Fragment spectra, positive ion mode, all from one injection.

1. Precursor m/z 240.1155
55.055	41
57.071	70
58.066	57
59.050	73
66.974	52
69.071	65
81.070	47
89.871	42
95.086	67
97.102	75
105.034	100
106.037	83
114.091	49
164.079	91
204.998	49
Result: Ion formula probably C13H19ClNO+. A better scan would help confirm this. Confidence 0.72. Eluted at 9.0 min.
Peak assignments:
m/z 55.055 C4H7+
m/z 57.071 C4H9+
m/z 58.066 C3H8N+
m/z 59.050 C3H7O+
m/z 69.071 C5H9+
m/z 81.070 C6H9+
m/z 95.086 C7H11+
m/z 97.102 C7H13+
m/z 105.034 C7H5O+
m/z 114.091 C6H12NO+

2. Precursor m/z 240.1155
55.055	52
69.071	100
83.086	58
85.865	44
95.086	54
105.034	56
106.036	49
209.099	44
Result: Ion formula probably C13H19ClNO+. Confidence 0.59. Eluted at 9.1 min.
Peak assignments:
m/z 55.055 C4H7+
m/z 69.071 C5H9+
m/z 83.086 C6H11+
m/z 95.086 C7H11+
m/z 105.034 C7H5O+
Chance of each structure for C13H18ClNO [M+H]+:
N-(6-chlorohexyl)benzamide, O=C(NCCCCCCCl)c1ccccc1 (0.15)
other (0.85)

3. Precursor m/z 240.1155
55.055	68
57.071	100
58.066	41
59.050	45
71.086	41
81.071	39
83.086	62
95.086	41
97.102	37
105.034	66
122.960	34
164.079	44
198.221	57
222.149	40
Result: Ion formula probably C13H19ClNO+. A better scan would help confirm this. Confidence 0.74. Eluted at 9.1 min.
Peak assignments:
m/z 55.055 C4H7+
m/z 57.071 C4H9+
m/z 58.066 C3H8N+
m/z 59.050 C3H7O+
m/z 71.086 C5H11+
m/z 81.071 C6H9+
m/z 83.086 C6H11+
m/z 95.086 C7H11+
m/z 97.102 C7H13+
m/z 105.034 C7H5O+

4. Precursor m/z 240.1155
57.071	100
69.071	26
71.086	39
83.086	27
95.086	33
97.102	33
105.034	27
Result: Ion formula probably C13H19ClNO+. Confidence 0.80. Eluted at 9.2 min.
Peak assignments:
m/z 57.071 C4H9+
m/z 69.071 C5H9+
m/z 71.086 C5H11+
m/z 83.086 C6H11+
m/z 95.086 C7H11+
m/z 97.102 C7H13+
m/z 105.034 C7H5O+

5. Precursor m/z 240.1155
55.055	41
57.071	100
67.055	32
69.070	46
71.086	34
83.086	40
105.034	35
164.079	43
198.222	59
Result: Ion formula probably C13H19ClNO+. Confidence 0.62. Eluted at 9.2 min.
Peak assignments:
m/z 55.055 C4H7+
m/z 57.071 C4H9+
m/z 67.055 C5H7+
m/z 69.070 C5H9+
m/z 71.086 C5H11+
m/z 83.086 C6H11+
m/z 105.034 C7H5O+

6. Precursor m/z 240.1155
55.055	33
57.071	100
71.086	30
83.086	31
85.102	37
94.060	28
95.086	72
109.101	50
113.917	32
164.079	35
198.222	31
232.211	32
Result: Ion formula probably C13H19ClNO+. Confidence 0.80. Eluted at 9.3 min.
Peak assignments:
m/z 55.055 C4H7+
m/z 57.071 C4H9+
m/z 71.086 C5H11+
m/z 83.086 C6H11+
m/z 85.102 C6H13+
m/z 95.086 C7H11+
m/z 109.101 C8H13+

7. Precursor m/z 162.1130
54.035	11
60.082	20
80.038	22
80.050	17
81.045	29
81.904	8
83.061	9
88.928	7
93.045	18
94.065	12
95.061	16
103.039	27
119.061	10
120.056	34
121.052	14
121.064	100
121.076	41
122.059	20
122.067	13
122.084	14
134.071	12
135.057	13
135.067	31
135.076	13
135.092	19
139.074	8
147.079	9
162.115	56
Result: Ion formula C7H16NO3+; adduct and structure open. Eluted at 9.3 min.

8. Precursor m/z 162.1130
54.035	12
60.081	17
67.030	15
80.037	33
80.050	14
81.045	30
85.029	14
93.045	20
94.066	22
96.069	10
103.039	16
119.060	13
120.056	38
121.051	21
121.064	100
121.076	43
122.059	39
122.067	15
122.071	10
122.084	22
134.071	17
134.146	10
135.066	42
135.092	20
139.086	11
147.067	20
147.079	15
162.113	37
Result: Ion formula C7H16NO3+; adduct and structure open. Much of the strong signal is not assigned to this ion. Eluted at 9.4 min.

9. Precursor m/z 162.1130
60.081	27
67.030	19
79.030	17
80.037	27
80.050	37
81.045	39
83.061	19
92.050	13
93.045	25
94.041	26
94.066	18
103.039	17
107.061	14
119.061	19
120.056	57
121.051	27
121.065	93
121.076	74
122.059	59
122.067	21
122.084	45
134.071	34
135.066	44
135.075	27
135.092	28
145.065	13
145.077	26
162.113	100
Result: Ion formula C7H16NO3+; adduct and structure open. A better scan would help confirm this. Eluted at 9.4 min.

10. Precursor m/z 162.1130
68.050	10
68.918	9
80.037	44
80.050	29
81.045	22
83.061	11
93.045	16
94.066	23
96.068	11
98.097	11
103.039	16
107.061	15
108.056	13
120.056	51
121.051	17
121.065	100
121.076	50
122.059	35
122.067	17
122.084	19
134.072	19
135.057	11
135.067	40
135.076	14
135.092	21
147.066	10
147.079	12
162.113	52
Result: Ion formula C7H16NO3+; adduct and structure open. A better scan would help confirm this. Much of the strong signal is not assigned to this ion. Eluted at 9.4 min.

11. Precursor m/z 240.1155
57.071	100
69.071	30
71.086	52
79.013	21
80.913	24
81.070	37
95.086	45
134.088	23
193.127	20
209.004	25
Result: Ion formula probably C13H19ClNO+. Confidence 0.61. Eluted at 9.5 min.
Peak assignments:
m/z 57.071 C4H9+
m/z 69.071 C5H9+
m/z 71.086 C5H11+
m/z 81.070 C6H9+
m/z 95.086 C7H11+

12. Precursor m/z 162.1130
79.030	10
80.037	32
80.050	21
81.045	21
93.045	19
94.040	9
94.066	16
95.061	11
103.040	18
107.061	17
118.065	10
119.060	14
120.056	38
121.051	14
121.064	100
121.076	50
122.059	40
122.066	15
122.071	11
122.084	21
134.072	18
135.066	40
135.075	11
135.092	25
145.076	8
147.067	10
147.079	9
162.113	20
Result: Ion formula C7H16NO3+; adduct and structure open. A better scan would help confirm this. Much of the strong signal is not assigned to this ion. Eluted at 9.5 min.

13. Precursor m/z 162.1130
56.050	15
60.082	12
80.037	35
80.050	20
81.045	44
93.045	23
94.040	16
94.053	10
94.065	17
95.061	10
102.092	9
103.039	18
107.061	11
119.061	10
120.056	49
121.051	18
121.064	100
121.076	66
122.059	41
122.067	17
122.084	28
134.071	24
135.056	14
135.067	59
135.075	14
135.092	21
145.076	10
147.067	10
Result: Ion formula C7H16NO3+; adduct and structure open. Much of the strong signal is not assigned to this ion. Eluted at 9.5 min.

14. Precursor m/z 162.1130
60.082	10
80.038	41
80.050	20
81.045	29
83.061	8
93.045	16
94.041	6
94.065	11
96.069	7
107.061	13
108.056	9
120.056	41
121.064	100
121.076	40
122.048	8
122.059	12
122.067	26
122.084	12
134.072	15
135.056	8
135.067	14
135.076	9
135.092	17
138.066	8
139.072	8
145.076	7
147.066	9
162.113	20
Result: Ion formula C7H16NO3+; adduct and structure open. A better scan would help confirm this. Much of the strong signal is not assigned to this ion. Eluted at 9.5 min.

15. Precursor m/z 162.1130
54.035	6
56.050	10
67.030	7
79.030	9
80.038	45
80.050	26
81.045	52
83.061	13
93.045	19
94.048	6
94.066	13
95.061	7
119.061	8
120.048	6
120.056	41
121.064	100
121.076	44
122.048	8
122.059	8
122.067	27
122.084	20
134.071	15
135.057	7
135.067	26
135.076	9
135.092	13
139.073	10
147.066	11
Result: Ion formula C7H16NO3+; adduct and structure open. A better scan would help confirm this. Much of the strong signal is not assigned to this ion. Eluted at 9.5 min.

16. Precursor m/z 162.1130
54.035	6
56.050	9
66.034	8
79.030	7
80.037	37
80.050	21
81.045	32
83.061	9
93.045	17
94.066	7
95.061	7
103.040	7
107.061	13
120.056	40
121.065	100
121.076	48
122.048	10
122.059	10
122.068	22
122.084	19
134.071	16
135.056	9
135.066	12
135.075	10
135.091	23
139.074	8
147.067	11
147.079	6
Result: Ion formula C7H16NO3+; adduct and structure open. A better scan would help confirm this. Much of the strong signal is not assigned to this ion. Eluted at 9.6 min.

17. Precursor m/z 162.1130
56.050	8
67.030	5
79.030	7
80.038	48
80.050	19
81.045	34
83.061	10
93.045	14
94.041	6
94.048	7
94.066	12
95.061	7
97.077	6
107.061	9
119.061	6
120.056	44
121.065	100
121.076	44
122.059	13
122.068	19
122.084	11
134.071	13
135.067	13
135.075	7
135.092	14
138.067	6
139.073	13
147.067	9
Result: Ion formula C7H16NO3+; adduct and structure open. A better scan would help confirm this. Much of the strong signal is not assigned to this ion. Eluted at 9.6 min.

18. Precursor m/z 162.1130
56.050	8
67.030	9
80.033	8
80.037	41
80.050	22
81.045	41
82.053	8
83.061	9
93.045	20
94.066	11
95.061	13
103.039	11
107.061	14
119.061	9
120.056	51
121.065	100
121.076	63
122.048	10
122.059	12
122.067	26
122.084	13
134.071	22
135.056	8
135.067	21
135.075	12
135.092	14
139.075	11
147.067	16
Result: Ion formula C7H16NO3+; adduct and structure open. A better scan would help confirm this. Much of the strong signal is not assigned to this ion. Eluted at 9.6 min.

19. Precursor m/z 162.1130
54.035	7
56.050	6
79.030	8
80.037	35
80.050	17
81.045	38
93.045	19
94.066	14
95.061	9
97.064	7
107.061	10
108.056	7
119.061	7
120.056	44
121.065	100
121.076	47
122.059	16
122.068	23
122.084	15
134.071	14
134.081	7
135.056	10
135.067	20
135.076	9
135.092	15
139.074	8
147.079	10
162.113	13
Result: Ion formula C7H16NO3+; adduct and structure open. A better scan would help confirm this. Much of the strong signal is not assigned to this ion. Eluted at 9.6 min.

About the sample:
Source given for the study: chemicals
Mass spectrometer: Q Exactive Plus
Study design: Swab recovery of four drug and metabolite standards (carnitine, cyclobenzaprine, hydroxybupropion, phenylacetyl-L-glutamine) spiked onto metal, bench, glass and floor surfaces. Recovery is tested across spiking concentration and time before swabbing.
Time: 45 min
Dose: 0.005 uM
Material: cyclobenzaprine
Setting: Metal surface
Data set: Swabbing Project Massive Documents data
